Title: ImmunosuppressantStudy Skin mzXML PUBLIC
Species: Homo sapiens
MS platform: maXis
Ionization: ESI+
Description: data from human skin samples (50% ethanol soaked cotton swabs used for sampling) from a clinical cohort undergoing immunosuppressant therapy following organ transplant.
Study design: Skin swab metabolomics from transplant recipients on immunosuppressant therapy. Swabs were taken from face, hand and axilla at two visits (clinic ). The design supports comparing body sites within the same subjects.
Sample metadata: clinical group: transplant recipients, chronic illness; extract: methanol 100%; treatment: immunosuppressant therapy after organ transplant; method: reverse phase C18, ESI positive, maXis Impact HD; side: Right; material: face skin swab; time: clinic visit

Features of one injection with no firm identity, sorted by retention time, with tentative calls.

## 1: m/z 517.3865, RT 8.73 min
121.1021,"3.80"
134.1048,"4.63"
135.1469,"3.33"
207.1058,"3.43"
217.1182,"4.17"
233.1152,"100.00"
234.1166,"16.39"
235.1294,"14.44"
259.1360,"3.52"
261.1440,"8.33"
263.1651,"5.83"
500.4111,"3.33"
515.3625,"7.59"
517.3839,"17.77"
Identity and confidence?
C30H54NaO5+; most likely C30H54O5 as [M+Na]+. No structure assigned. Another ion of the same compound would help confirm this. Estimated probability 0.72.
Annotated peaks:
233.1152 C12H18NaO3+
235.1294 C12H20NaO3+
263.1651 C16H23O3+
517.3839 C30H54NaO5+ precursor

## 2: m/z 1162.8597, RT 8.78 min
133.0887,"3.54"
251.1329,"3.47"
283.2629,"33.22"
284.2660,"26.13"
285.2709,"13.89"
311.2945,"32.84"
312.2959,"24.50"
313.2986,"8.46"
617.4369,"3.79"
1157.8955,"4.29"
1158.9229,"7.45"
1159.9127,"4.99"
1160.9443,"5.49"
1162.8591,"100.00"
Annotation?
No annotation.

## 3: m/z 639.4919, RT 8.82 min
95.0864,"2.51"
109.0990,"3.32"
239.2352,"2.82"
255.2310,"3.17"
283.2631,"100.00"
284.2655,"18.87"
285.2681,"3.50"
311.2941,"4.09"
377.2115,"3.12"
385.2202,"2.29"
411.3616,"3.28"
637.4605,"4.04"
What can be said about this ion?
[M+K]+ of C36H72O6; probably 2-[2-[2-(2-dodecoxyethoxy)ethoxy]ethoxy]ethyl hexadecanoate, CCCCCCCCCCCCCCCC(=O)OCCOCCOCCOCCOCCCCCCCCCCCC or a near isomer. Estimated probability 0.72.

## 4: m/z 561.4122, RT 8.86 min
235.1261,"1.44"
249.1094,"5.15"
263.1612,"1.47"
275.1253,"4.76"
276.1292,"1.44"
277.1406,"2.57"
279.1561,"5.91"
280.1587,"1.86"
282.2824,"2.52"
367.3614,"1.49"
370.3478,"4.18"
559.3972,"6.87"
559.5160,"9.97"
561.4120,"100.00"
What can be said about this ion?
Best ion formula, uncertain: C32H58NaO6+. Another ion of the same compound would help confirm this.

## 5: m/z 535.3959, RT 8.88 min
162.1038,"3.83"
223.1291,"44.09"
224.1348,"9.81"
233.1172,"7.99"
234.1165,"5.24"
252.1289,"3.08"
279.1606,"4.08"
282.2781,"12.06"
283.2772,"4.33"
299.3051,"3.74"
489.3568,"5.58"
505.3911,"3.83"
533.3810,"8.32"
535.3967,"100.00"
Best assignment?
Best ion formula, uncertain: C30H56NaO6+. Estimated probability 0.55.
Annotated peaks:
223.1291 C11H20NaO3+
233.1172 C14H17O3+
279.1606 C16H23O4+
489.3568 C28H50NaO5+
535.3967 C30H56NaO6+ precursor

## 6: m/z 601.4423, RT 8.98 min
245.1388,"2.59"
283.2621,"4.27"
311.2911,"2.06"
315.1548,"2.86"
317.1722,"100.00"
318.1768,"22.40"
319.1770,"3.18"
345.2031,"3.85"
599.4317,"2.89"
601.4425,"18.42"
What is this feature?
Best ion formula, uncertain: C37H61O6+. This scan alone may not settle the call.

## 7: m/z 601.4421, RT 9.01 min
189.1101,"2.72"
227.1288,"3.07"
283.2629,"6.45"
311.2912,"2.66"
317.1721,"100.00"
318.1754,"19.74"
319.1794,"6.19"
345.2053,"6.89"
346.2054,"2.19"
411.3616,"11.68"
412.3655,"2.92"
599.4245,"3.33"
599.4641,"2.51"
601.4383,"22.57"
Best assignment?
Best ion formula, uncertain: C37H61O6+. This scan alone may not settle the call.

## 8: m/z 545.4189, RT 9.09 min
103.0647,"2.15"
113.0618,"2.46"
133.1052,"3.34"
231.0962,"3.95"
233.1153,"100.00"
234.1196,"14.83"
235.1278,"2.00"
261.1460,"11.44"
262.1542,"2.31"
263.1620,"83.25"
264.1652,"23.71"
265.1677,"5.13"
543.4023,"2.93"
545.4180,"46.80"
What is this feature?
Best ion formula, uncertain: C34H57O5+. This scan alone may not settle the call.
